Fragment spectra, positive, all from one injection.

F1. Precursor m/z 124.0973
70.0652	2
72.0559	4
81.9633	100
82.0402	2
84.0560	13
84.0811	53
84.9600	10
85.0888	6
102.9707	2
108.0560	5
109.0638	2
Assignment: No formula scored well. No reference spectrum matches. RT = 367 s

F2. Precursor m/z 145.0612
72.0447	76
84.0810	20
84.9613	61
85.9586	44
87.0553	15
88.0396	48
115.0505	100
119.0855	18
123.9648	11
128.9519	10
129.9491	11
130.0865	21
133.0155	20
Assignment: Best ion formula, uncertain: C5H9N2O3+. (p = 0.69). RT = 368 s.
Assigned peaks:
- 72.0447 = C3H6NO+ (loss of C2H3NO2)
- 87.0553 = C3H7N2O+ (loss of C2H2O2)
- 88.0396 = C3H6NO2+ (loss of C2H3NO)
- 115.0505 = C4H7N2O2+ (loss of CH2O)

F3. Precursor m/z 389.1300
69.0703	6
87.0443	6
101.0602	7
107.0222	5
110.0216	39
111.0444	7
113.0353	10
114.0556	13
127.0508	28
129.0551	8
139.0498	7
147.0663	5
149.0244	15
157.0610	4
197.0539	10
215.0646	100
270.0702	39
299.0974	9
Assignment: Low-mass fragments fit 129.0551 C6H9O3+, 127.0508 C5H7N2O2+, 114.0556 C5H8NO2+, 113.0353 C4H5N2O2+, 111.0444 C6H7O2+, 101.0602 C5H9O2+, 87.0443 C4H7O2+, 69.0703 C5H9+. No formula scored well. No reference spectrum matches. RT = 368 s

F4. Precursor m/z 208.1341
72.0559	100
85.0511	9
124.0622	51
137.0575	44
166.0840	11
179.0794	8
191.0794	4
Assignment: Ion formula C12H18NO2+; adduct and structure open. This scan alone may not settle the call. RT = 369 s

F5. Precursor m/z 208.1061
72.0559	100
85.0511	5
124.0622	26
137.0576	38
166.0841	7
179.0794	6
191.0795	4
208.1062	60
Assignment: Low-mass fragments fit 72.0559 C2H6N3+. Candidate ion formulas, none certain: C8H15N3NaO2+, score 0.14. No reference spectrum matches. RT = 369 s

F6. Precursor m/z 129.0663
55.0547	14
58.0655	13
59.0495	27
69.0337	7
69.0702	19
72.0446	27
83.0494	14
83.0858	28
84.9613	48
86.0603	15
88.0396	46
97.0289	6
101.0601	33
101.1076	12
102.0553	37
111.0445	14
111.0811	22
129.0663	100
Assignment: Ion formula C5H9N2O2+; adduct and structure open. RT = 369 s

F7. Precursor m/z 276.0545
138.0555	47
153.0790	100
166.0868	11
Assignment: Ion C10H14NO6S+, likely [M+H]+ of C10H13NO6S; structure open. (p = 0.79). RT = 370 s.
Assigned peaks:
- 138.0555 = C7H8NO2+
- 153.0790 = C8H11NO2+•
- 166.0868 = C9H12NO2+

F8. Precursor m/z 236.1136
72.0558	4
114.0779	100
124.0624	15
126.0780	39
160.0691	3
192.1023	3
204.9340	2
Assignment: Best ion formula, uncertain: C9H18NO6+. This spectrum alone may not be enough to confirm it. Much of the strong signal is not assigned to this ion. RT = 371 s

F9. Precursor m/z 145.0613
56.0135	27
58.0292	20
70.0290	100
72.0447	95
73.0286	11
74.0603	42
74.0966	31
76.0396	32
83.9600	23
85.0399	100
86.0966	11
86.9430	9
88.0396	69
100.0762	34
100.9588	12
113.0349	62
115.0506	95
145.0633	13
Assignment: Ion C5H9N2O3+, likely [M+H]+ of C5H8N2O3; structure open. (p = 0.84). RT = 372 s.
Assigned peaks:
- 56.0135 = C2H2NO+ (loss of C3H7NO2)
- 58.0292 = C2H4NO+ (loss of C3H5NO2)
- 70.0290 = C3H4NO+ (loss of C2H5NO2)
- 72.0447 = C3H6NO+ (loss of C2H3NO2)
- 73.0286 = C3H5O2+ (loss of C2H4N2O)
- 74.0603 = C3H8NO+ (loss of C2HNO2)
- 76.0396 = C2H6NO2+ (loss of C3H3NO)
- 85.0399 = C3H5N2O+ (loss of C2H4O2)
- 88.0396 = C3H6NO2+ (loss of C2H3NO)
- 113.0349 = C4H5N2O2+ (loss of CH4O)
- 115.0506 = C4H7N2O2+ (loss of CH2O)

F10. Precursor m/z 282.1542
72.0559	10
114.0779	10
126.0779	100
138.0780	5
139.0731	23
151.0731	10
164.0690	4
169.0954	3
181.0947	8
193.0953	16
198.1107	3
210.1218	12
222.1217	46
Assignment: Low-mass fragments fit 72.0559 C2H6N3+. Candidate ion formulas, none certain: C10H21N5NaO3+, score 0.19. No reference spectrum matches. RT = 372 s

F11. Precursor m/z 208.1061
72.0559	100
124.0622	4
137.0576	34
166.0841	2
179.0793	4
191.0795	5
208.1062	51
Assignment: Low-mass fragments fit 72.0559 C2H6N3+. Candidate ion formulas, none certain: C8H15N3NaO2+, score 0.27. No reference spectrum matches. RT = 374 s

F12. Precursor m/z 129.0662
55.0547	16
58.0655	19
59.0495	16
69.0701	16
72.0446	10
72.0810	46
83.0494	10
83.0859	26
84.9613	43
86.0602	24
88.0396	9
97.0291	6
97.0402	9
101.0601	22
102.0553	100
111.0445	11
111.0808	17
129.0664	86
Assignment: Ion C5H9N2O2+, likely [M+H]+ of C5H8N2O2; structure open. RT = 374 s

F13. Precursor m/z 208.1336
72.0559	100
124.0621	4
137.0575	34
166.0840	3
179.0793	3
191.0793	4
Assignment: Ion formula C12H18NO2+; adduct and structure open. This scan alone may not settle the call. RT = 376 s

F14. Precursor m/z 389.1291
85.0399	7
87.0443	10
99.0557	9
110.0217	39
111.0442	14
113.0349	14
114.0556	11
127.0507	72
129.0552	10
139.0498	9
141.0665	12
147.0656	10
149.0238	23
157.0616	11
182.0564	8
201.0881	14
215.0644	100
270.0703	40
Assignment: Candidate ion formulas, none certain: C18H21N4O4S+, score 0.72. The first would be C18H20N4O4S as [M+H]+. Under C18H21N4O4S+: peaks explained: 270.0703 C14H12N3OS+, 215.0644 C12H11N2S+, 201.0881 C8H13N2O4+, 182.0564 C7H8N3O3+, 157.0616 C6H9N2O3+, 149.0238 C8H5O3+, 147.0656 C6H11O4+, 141.0665 C6H9N2O2+, 139.0498 C6H7N2O2+, 127.0507 C5H7N2O2+, 114.0556 C5H8NO2+, 113.0349 C4H5N2O2+, 111.0442 C6H7O2+, 99.0557 C4H7N2O+, 87.0443 C4H7O2+, 85.0399 C3H5N2O+. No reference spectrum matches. RT = 376 s

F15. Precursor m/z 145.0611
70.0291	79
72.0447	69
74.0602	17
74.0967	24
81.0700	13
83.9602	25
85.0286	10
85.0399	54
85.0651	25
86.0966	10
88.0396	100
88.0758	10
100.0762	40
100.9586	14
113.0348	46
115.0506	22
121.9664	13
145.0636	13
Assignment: Ion C5H9N2O3+, likely [M+H]+ of C5H8N2O3; structure open. (p = 0.84). RT = 377 s.
Assigned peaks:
- 70.0291 = C3H4NO+ (loss of C2H5NO2)
- 72.0447 = C3H6NO+ (loss of C2H3NO2)
- 74.0602 = C3H8NO+ (loss of C2HNO2)
- 85.0286 = C4H5O2+ (loss of CH4N2O)
- 85.0399 = C3H5N2O+ (loss of C2H4O2)
- 88.0396 = C3H6NO2+ (loss of C2H3NO)
- 113.0348 = C4H5N2O2+ (loss of CH4O)
- 115.0506 = C4H7N2O2+ (loss of CH2O)

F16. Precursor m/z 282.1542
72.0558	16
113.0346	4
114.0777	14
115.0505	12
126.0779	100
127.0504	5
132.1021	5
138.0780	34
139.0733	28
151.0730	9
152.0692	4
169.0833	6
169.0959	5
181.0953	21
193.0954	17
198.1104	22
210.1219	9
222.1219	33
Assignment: Low-mass fragments fit 132.1021 C6H14NO2+, 115.0505 C4H7N2O2+, 72.0558 C2H6N3+. No formula scored well. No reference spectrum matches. RT = 377 s

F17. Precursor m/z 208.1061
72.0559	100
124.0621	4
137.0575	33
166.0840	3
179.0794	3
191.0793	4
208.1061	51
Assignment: Low-mass fragments fit 72.0559 C2H6N3+. Candidate ion formulas, none certain: C8H15N3NaO2+, score 0.29. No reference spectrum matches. RT = 377 s

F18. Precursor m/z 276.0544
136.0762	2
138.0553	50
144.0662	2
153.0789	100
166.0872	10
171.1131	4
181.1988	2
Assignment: Ion C10H14NO6S+, likely [M+H]+ of C10H13NO6S; structure open. (p = 0.79). RT = 378 s.
Assigned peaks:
- 138.0553 = C7H8NO2+
- 153.0789 = C8H11NO2+•
- 166.0872 = C9H12NO2+

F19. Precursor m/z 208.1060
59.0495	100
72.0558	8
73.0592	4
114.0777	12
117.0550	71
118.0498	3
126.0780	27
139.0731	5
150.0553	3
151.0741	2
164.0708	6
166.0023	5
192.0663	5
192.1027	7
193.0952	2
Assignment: Low-mass fragments fit 72.0558 C2H6N3+, 59.0495 C3H7O+. No formula scored well. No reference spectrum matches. RT = 380 s

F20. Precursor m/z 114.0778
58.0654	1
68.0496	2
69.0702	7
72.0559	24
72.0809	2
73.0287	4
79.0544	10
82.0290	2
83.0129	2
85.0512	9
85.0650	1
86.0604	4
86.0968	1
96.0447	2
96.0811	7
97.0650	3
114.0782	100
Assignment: Ion C3H8N5+, likely [M+H]+ of C3H7N5; structure open. RT = 382 s

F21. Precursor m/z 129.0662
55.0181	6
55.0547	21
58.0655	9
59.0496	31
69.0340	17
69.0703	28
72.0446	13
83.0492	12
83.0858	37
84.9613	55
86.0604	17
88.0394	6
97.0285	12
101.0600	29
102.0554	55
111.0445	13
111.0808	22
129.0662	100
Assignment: Ion C5H9N2O2+, likely [M+H]+ of C5H8N2O2; structure open. RT = 383 s

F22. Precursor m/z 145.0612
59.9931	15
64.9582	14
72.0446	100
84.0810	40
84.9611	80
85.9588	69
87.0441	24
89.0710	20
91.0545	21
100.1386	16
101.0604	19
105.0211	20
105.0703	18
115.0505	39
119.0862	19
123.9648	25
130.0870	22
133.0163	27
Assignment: Best ion formula, uncertain: C5H9N2O3+. Much of the strong signal is not assigned to this ion. RT = 383 s

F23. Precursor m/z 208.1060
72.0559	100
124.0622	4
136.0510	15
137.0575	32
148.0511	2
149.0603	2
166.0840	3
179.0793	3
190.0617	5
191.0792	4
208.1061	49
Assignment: Low-mass fragments fit 72.0559 C2H6N3+. Candidate ion formulas, none certain: C8H15N3NaO2+, score 0.18. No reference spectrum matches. RT = 383 s

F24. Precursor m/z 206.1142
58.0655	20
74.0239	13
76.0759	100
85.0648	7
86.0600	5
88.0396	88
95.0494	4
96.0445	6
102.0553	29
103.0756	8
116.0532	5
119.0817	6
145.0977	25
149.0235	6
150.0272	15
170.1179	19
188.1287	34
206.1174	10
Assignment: Best ion formula, uncertain: C7H16N3O4+. (p = 0.85). RT = 384 s.
Assigned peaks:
- 58.0655 = C3H8N+
- 74.0239 = C2H4NO2+
- 76.0759 = C3H10NO+
- 85.0648 = C5H9O+
- 86.0600 = C4H8NO+
- 88.0396 = C3H6NO2+
- 95.0494 = C6H7O+
- 96.0445 = C5H6NO+
- 102.0553 = C4H8NO2+
- 103.0756 = C5H11O2+
- 119.0817 = C4H11N2O2+ (loss of C3H5NO2)
- 145.0977 = C6H13N2O2+ (loss of CH3NO2)

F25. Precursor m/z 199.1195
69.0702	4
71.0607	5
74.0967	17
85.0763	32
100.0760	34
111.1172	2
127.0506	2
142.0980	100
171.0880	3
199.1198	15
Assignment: Likely Mebicar, CN1C(=O)N(C)C2C1N(C)C(=O)N2C (C8H14N4O2, [M+H]+). Class: Azolidines. (p = 0.70). RT = 384 s.
Assigned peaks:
- 71.0607 = C3H7N2+
- 74.0967 = C4H12N+
- 85.0763 = C4H9N2+
- 100.0760 = C5H10NO+ (loss of C3H5N3O)
- 142.0980 = C6H12N3O+ (loss of C2H3NO)
- 199.1198 = precursor
Possible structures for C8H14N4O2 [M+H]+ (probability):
- 70% Mebicar, CN1C(=O)N(C)C2C1N(C)C(=O)N2C
- 30% not listed

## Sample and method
Mass spectrometer: Q Exactive
Preparation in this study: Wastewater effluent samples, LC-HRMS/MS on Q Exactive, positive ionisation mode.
Sample metadata: material: wastewater effluent; method: positive mode LC-MS/MS Q Exactive
Title: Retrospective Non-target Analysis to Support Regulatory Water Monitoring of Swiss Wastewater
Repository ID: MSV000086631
